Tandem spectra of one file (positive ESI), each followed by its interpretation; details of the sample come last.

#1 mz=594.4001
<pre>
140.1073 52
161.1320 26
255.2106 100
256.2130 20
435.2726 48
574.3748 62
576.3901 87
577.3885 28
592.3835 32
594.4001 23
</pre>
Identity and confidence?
Ion formula probably C33H56NO8+. Estimated probability 0.59. RT 264 s.
Peaks: 594.4001: precursor | 576.3901: C33H54NO7+ (loss of H2O) | 435.2726: C25H39O6+ (loss of C8H17NO2) | 255.2106: C19H27+ | 161.1320: C12H17+ | 140.1073: C8H14NO+

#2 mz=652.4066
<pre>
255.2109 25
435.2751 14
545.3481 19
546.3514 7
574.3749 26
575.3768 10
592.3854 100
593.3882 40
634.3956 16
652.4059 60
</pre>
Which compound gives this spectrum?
Likely formula C35H57NO10 ([M+H]+, ion C35H58NO10+). Estimated probability 0.87. RT 252 s.
Possible structures for C35H57NO10 [M+H]+ (probability): CC(=O)OC1CC(CO)CNC12OC1CC3C4CCC5CC(OC6OC(CO)C(O)C(O)C6O)CCC5(C)C4CCC3(C)C1C2C (in silico) (21%) | other (79%)
Peaks: 652.4059: precursor | 634.3956: C35H56NO9+ (loss of H2O) | 592.3854: C33H54NO8+ (loss of C2H4O2) | 574.3749: C33H52NO7+ (loss of C2H6O3) | 545.3481: C32H49O7+ (loss of C3H9NO3) | 435.2751: C25H39O6+ | 255.2109: C19H27+

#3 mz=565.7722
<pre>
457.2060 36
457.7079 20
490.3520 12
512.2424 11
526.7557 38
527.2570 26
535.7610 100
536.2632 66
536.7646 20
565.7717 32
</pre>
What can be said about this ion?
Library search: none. Formula: undetermined. Neutral losses: CH2O to 535.7610. RT 251 s.

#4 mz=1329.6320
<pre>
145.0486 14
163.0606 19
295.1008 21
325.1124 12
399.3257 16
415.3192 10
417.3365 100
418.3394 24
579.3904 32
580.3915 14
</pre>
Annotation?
Ion formula probably C61H101O31+. Estimated probability 0.53. RT 267 s.
Peaks: 417.3365: C27H45O3+ | 415.3192: C27H43O3+ | 399.3257: C27H43O2+ | 325.1124: C12H21O10+ | 163.0606: C6H11O5+ | 145.0486: C6H9O4+

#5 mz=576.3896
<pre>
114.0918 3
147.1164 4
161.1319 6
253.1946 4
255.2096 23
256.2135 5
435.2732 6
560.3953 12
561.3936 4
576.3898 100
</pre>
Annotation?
Composition C33H54NO7+; not identified further. RT 268 s.

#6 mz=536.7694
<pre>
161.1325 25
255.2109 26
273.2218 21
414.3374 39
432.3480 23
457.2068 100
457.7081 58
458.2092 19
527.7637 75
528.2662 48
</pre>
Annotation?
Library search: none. Formula: undetermined. Small ions: 161.1325 C12H17+. RT 242 s.

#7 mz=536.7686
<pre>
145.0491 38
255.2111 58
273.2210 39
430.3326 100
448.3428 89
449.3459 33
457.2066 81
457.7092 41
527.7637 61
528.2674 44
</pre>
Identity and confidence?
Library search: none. Formula: undetermined. RT 244 s.

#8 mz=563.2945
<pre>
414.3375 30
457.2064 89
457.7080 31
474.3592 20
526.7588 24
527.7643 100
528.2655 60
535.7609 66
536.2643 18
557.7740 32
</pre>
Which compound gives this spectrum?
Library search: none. Formula: undetermined. RT 255 s.

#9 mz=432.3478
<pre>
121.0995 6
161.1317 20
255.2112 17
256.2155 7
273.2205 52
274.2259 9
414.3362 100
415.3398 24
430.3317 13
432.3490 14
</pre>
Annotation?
[M+H]+ of C27H45NO3; a weak lead is CC1CNC2C(C)C3C(CC4C5CCC6CC(O)CCC6(C)C5CCC43C)OC2(O)C1 or something close to it. Likely class: Steroids and steroid derivatives. A better scan would help confirm this. Estimated probability 0.50. RT 248 s.
Possible structures for C27H45NO3 [M+H]+ (probability): CC1CNC2C(C)C3C(CC4C5CCC6CC(O)CCC6(C)C5CCC43C)OC2(O)C1 (32%) | CC1CNC2(CC1O)OC1CC3C4CCC5CC(O)CCC5(C)C4CCC3(C)C1C2C (5%) | Peimine, CC1CCC2N(C1)CC1C3CC4C(CC(O)C5CC(O)CCC54C)C3CCC1C2(C)O (3%) | other (60%)
Peaks: 432.3490: precursor | 414.3362: C27H44NO2+ (loss of H2O) | 273.2205: C19H29O+ (loss of C8H17NO2) | 255.2112: C19H27+ (loss of C8H19NO3) | 161.1317: C12H17+

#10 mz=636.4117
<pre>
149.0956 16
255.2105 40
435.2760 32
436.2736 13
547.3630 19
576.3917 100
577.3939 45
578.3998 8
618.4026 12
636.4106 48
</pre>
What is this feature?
Composition C35H58NO9+; not identified further. RT 257 s.

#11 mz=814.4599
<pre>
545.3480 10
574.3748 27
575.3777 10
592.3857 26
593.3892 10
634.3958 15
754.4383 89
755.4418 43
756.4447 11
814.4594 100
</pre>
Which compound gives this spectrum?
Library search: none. Formula: undetermined. Neutral losses: C2H4O2 to 754.4383, C6H12O6 to 634.3958. RT 241 s.

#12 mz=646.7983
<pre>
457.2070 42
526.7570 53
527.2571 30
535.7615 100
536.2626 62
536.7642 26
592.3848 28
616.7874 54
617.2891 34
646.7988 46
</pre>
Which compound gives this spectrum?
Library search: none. Formula: undetermined. Neutral losses: CH2O to 616.7874. RT 242 s.

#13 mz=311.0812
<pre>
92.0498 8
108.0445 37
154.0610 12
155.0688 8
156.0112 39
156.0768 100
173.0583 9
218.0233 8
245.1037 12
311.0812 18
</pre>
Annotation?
[M+H]+ of C12H14N4O4S, probably Sulfadimethoxine, COc1cc(NS(=O)(=O)c2ccc(N)cc2)nc(OC)n1. Likely class: Benzene and substituted derivatives. Estimated probability 0.79. RT 258 s.
Possible structures for C12H14N4O4S [M+H]+ (probability): Sulfadimethoxine, COc1cc(NS(=O)(=O)c2ccc(N)cc2)nc(OC)n1 (79%) | sulphamoprine, COc1cc(OC)nc(NS(=O)(=O)c2ccc(N)cc2)n1 (9%) | Sulfadoxine, COc1ncnc(NS(=O)(=O)c2ccc(N)cc2)c1OC (5%) | other (7%)
Peaks: 311.0812: precursor | 245.1037: C12H13N4O2+ (loss of H2O2S) | 218.0233: C6H8N3O4S+ from *S(=O)(=O)Nc1cc(OC)nc(OC)n1 | 156.0768: C6H10N3O2+ from *Nc1cc(OC)nc(OC)n1 | 156.0112: C6H6NO2S+ from *S(=O)(=O)c1ccc(N)cc1 | 154.0610: C6H8N3O2+ from *Nc1cc(OC)nc(OC)n1 | 108.0445: C6H6NO+ | 92.0498: C6H6N+ from *c1ccc(N)cc1

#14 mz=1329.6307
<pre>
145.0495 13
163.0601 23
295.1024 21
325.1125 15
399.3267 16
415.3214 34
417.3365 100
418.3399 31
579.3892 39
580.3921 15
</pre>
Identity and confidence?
Ion formula probably C61H101O31+. Estimated probability 0.53. RT 265 s.
Peaks: 417.3365: C27H45O3+ | 415.3214: C27H43O3+ | 399.3267: C27H43O2+ | 325.1125: C12H21O10+ | 295.1024: C11H19O9+ | 163.0601: C6H11O5+ | 145.0495: C6H9O4+

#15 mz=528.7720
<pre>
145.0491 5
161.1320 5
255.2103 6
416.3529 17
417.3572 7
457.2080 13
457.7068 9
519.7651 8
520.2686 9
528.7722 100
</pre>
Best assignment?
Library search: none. Formula: undetermined. Small ions: 161.1320 C12H17+. RT 254 s.

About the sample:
Organism: Solanum lycopersicum
Acquired on: maXis
Method: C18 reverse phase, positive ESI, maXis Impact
Extract: ethanol-water (19:1)
Material: tomato fruit
Organic: yes
Treatment: fresh
Setting: Grocery Store
Strain: cherry tomato
Project: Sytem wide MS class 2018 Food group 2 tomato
